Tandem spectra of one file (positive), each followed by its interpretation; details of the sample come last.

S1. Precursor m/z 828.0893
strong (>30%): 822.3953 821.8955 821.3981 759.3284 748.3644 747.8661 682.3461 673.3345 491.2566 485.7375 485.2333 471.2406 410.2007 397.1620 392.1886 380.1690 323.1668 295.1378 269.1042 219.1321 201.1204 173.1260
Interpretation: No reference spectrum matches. No confident formula. Retention 253 s.

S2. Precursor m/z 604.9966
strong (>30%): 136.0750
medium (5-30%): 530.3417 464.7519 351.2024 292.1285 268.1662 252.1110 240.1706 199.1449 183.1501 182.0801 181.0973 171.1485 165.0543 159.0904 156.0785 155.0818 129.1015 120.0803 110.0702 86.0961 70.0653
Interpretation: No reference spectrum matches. No confident formula. Low-mass fragments fit 156.0785 C11H10N+, 136.0750 C8H10NO+, 86.0961 C5H12N+. Often a marker: 136.0750 (tyrosine immonium); isomers are possible. Retention 221 s.

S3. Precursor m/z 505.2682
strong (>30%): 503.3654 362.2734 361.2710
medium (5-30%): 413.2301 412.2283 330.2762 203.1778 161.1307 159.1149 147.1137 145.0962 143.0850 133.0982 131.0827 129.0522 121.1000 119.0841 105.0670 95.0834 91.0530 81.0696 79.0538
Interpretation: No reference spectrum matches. No confident formula. Low-mass fragments fit 121.1000 C9H13+, 119.0841 C9H11+, 81.0696 C6H9+. Retention 371 s.

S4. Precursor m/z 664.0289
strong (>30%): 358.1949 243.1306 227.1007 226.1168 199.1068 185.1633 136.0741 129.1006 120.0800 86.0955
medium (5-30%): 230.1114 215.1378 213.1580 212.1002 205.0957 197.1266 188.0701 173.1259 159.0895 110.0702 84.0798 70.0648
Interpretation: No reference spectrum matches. No confident formula. Low-mass fragments fit 159.0895 C10H11N2+, 86.0955 C5H12N+, 84.0798 C5H10N+. Often a marker: 159.0895 (tryptophan immonium), 86.0955 (leucine or isoleucine immonium), 84.0798 (lysine or pipecolate immonium); isomers are possible. Retention 224 s.

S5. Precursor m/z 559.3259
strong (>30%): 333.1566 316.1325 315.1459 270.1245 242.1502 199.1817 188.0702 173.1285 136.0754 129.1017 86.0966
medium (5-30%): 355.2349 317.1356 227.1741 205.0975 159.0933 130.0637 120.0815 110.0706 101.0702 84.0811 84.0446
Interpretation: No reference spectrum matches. No confident formula. Low-mass fragments fit 130.0637 C9H8N+, 101.0702 C4H9N2O+. Often a marker: 130.0637 (indole methylene); isomers are possible. Retention 219 s.

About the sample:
Organism: Mus musculus
Acquired on: impact
Method: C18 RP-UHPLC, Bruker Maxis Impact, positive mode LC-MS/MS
